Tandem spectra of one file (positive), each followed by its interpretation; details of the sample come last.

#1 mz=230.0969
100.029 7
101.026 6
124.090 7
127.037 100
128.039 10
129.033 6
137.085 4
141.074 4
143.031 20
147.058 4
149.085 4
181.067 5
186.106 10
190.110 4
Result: Tentative composition C9H16N3O2S+. A better scan would help confirm this. Retention time: 4.0 min.

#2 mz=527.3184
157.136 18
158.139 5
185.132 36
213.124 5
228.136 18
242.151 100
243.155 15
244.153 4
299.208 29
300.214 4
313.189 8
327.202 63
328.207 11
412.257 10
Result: Tentative composition C24H43N6O7+. Estimated probability 0.51. Retention time: 2.6 min.
Peak formulas, by exact mass: 412.257 C19H34N5O5+ (C5H9NO2 lost); 327.202 C10H27N6O6+; 313.189 C14H25N4O4+; 242.151 C11H20N3O3+; 228.136 C10H18N3O3+; 213.124 C10H17N2O3+; 157.136 C8H17N2O+

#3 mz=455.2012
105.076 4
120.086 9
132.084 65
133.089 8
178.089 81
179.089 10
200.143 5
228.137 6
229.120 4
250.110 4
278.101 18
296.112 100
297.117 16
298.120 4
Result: Tentative formulas, best first: C25H31N2O4S+ (score 0.08, explains 94%). Retention time: 3.1 min.

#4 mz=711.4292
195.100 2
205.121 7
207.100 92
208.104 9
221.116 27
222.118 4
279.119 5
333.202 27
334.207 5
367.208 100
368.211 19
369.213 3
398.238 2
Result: Tentative composition C36H64NaO12+. Estimated probability 0.63. Retention time: 5.3 min.
Peak formulas, by exact mass: 279.119 C22H15+; 221.116 C11H18NaO3+; 207.100 C10H16NaO3+; 205.121 C11H18NaO2+

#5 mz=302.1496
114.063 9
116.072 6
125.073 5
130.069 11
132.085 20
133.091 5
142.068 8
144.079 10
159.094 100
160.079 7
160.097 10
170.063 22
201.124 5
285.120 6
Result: The ion is C16H20N3O3+. A better scan would help confirm this. Some main peaks are unassigned, so the spectrum may be mixed. Retention time: 2.7 min.

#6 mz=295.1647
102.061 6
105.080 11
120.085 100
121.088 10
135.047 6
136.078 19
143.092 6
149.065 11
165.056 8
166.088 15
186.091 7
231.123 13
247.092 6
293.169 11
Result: Likely formula C15H22N2O4 ([M+H]+, ion C15H23N2O4+). Some main peaks are unassigned, so the spectrum may be mixed. Retention time: 1.1 min.

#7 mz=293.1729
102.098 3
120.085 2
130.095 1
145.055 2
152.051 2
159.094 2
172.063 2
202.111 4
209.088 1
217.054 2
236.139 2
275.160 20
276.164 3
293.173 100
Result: Tentative composition C15H26NaO4+. A better scan would help confirm this. Retention time: 2.8 min.

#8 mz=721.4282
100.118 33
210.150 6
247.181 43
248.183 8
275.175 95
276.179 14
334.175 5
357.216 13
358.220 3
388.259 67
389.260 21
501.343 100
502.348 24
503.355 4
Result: Tentative composition C39H57N6O7+. Estimated probability 0.53. Retention time: 4.0 min.
Peak formulas, by exact mass: 357.216 C16H29N4O5+; 334.175 C12H24N5O6+; 210.150 C12H20NO2+

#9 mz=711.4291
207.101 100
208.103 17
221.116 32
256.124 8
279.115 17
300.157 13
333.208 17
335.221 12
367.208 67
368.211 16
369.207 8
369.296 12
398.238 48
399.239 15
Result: A weak lead: FA 18:2;O4, C18H32O6, [2M+Na]+. This ion alone may not settle the call. Estimated probability 0.50. Retention time: 5.3 min.
Peak formulas, by exact mass: 335.221 C18H32NaO4+; 221.116 C11H18NaO3+; 207.101 C10H16NaO3+

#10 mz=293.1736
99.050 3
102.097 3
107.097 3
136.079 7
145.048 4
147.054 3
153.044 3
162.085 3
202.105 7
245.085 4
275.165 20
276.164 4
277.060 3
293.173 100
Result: Tentative composition C15H26NaO4+. A better scan would help confirm this. Retention time: 2.8 min.

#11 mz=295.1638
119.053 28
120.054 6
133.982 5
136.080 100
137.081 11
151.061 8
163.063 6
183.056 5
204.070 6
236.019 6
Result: The ion is C15H23N2O4+. A better scan would help confirm this. Some main peaks are unassigned, so the spectrum may be mixed. Retention time: 2.0 min.

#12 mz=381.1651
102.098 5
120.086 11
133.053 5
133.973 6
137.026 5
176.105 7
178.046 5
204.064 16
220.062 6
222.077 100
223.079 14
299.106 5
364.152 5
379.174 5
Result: Likely formula C18H24N2O7 ([M+H]+, ion C18H25N2O7+). Class: Carboxylic acids and derivatives. A better scan would help confirm this. Estimated probability 0.75. Retention time: 3.2 min.
Peak formulas, by exact mass: 299.106 C16H15N2O4+ (C2H10O3 lost); 222.077 C11H12NO4+ (C7H13NO3 lost); 220.062 C11H10NO4+ (C7H15NO3 lost); 133.973 C2NO6+

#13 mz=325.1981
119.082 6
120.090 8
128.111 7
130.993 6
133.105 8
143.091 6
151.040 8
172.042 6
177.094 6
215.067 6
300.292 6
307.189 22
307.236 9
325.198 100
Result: Tentative composition C16H30NaO5+. A better scan would help confirm this. Retention time: 4.5 min.

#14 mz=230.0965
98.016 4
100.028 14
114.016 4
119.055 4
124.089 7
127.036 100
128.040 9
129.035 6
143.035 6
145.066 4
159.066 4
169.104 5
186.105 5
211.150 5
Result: Tentative composition C9H16N3O2S+. Retention time: 4.0 min.

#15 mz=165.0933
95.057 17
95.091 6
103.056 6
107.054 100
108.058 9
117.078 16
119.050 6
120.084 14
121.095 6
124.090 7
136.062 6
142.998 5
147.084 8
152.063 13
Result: Fragments with one fitting formula: 103.056 C8H7+. Retention time: 4.6 min.

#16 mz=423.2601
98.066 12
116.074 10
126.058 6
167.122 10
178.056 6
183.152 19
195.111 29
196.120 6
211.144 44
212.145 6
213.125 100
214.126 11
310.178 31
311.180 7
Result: Likely formula C21H34N4O5 ([M+H]+, ion C21H35N4O5+). Class: Polypeptides. A better scan would help confirm this. Estimated probability 0.93. Retention time: 2.1 min.
Ranked candidates for C21H34N4O5 [M+H]+: CC(C)CC(N)C(=O)N1CCCC1C(=O)N1CCCC1C(=O)N1CCCC1C(=O)O (in silico), p=11%; CCC(C)C(N)C(=O)N1CCCC1C(=O)N1CCCC1C(=O)N1CCCC1C(=O)O (in silico), p=8%; something else, p=81%
Peak formulas, by exact mass: 310.178 C15H24N3O4+ (C6H11NO lost); 213.125 C10H17N2O3+; 211.144 C11H19N2O2+; 196.120 C7H18NO5+

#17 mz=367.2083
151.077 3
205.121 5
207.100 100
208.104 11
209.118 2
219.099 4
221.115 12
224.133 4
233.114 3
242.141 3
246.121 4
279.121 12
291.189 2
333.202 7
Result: A weak lead: FA 18:2;O4, C18H32O6, [M+Na]+. Estimated probability 0.52. Retention time: 5.3 min.
Peak formulas, by exact mass: 279.121 C13H20NaO5+ (C5H12O lost); 221.115 C11H18NaO3+ (C7H14O3 lost); 207.100 C10H16NaO3+ (C8H16O3 lost); 205.121 C11H18NaO2+ (C7H14O4 lost)

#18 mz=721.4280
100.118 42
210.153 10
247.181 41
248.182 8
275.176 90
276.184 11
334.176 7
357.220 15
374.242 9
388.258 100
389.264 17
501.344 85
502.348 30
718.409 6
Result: Tentative composition C39H57N6O7+. Estimated probability 0.53. Retention time: 4.0 min.
Peak formulas, by exact mass: 388.258 C17H34N5O5+; 374.242 C16H32N5O5+; 357.220 C21H29N2O3+; 247.181 C15H23N2O+

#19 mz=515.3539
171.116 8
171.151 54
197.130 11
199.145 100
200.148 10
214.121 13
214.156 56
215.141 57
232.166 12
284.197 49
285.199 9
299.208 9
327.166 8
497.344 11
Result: Likely formula C24H46N6O6 ([M+H]+, ion C24H47N6O6+). Estimated probability 0.86. Retention time: 3.0 min.
Peak formulas, by exact mass: 497.344 C24H45N6O5+ (H2O lost); 327.166 C14H23N4O5+ (C10H24N2O lost); 299.208 C14H27N4O3+; 284.197 C14H26N3O3+; 232.166 C10H22N3O3+; 215.141 C10H19N2O3+; 214.156 C10H20N3O2+; 214.121 C9H16N3O3+; 199.145 C10H19N2O2+; 197.130 C10H17N2O2+; 171.151 C9H19N2O+

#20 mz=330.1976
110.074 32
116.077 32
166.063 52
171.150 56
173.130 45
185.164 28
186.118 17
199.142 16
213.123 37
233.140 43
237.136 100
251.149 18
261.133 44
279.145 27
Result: Unassigned. Retention time: 2.8 min.

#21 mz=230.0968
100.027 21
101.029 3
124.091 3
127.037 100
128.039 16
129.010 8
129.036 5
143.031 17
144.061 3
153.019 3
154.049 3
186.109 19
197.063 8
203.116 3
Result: Tentative composition C9H16N3O2S+. A better scan would help confirm this. Retention time: 4.1 min.

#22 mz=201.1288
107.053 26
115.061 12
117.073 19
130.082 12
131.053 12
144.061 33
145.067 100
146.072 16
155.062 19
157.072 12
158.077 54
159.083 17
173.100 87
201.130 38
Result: Tentative composition C14H17O+. The call may need more than this one scan. Some main peaks are unassigned, so the spectrum may be mixed. Retention time: 5.1 min.

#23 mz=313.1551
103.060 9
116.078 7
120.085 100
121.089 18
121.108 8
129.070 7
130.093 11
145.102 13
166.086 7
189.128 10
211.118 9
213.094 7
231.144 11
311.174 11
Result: Tentative composition C18H21N2O3+. Some main peaks are unassigned, so the spectrum may be mixed. Retention time: 3.0 min.

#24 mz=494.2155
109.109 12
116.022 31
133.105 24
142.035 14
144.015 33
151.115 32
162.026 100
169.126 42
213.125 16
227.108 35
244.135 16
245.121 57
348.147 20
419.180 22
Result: Likely formula C20H35N3O9S ([M+H]+, ion C20H36N3O9S+). Class: Carboxylic acids and derivatives. Estimated probability 0.90. Retention time: 2.9 min.
Ranked candidates for C20H35N3O9S [M+H]+: NC(CCC(=O)NC(CSC(CCCCCCCO)CC(=O)O)C(=O)NCC(=O)O)C(=O)O (in silico), p=18%; something else, p=82%
Peak formulas, by exact mass: 244.135 C15H18NO2+; 213.125 C10H17N2O3+; 162.026 C8H6N2S+•; 144.015 CH6NO7+; 142.035 C2H8NO6+; 133.105 C7H17S+

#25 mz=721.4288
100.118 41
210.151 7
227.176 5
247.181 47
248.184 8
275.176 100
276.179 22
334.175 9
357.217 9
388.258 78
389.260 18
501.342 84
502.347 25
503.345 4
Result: Tentative composition C39H57N6O7+. Estimated probability 0.53. Retention time: 4.3 min.
Peak formulas, by exact mass: 388.258 C17H34N5O5+; 334.175 C12H24N5O6+; 247.181 C15H23N2O+; 227.176 C12H23N2O2+; 210.151 C12H20NO2+

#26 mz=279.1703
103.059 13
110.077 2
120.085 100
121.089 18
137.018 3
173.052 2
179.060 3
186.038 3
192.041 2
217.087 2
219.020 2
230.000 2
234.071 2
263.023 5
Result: The ion is C15H23N2O3+. A better scan would help confirm this. Some main peaks are unassigned, so the spectrum may be mixed. Retention time: 2.9 min.

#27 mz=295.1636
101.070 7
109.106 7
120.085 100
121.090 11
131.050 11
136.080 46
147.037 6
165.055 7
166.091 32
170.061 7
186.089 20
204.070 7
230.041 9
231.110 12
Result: The ion is C15H23N2O4+. A better scan would help confirm this. Some main peaks are unassigned, so the spectrum may be mixed. Retention time: 1.1 min.

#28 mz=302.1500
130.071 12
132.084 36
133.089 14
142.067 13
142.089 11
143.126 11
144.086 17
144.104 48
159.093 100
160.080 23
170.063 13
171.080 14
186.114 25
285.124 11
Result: Tentatively trp-pro, NC(Cc1c[nH]c2ccccc12)C(=O)N1CCCC1C(=O)O or a related isomer (C16H19N3O3, [M+H]+). Class: Carboxylic acids and derivatives. Estimated probability 0.58. Retention time: 2.8 min.
Ranked candidates for C16H19N3O3 [M+H]+: trp-pro, NC(Cc1c[nH]c2ccccc12)C(=O)N1CCCC1C(=O)O, p=41%; NC(Cc1cc2ccccc2[nH]1)C(=O)N1CCCC1C(=O)O, p=4%; something else, p=55%
Peak formulas, by exact mass: 285.124 C16H17N2O3+ (NH3 lost); 186.114 C9H16NO3+ (C7H4N2 lost); 171.080 C12H11O+ (C4H9N3O2 lost); 159.093 C10H11N2+ (C6H9NO3 lost); 144.104 C7H14NO2+ (C9H6N2O lost)

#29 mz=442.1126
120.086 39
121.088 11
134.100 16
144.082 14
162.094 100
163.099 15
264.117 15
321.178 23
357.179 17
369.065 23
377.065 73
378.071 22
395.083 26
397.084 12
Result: Fragments with one fitting formula: 144.082 C10H10N+. Retention time: 3.5 min.

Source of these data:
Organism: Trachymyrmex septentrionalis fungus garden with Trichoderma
Instrument: impact
Treatment: Trichoderma sp. JKS1921
Extract: dichloromethane-methanol 2:1
Material: fungus garden
Data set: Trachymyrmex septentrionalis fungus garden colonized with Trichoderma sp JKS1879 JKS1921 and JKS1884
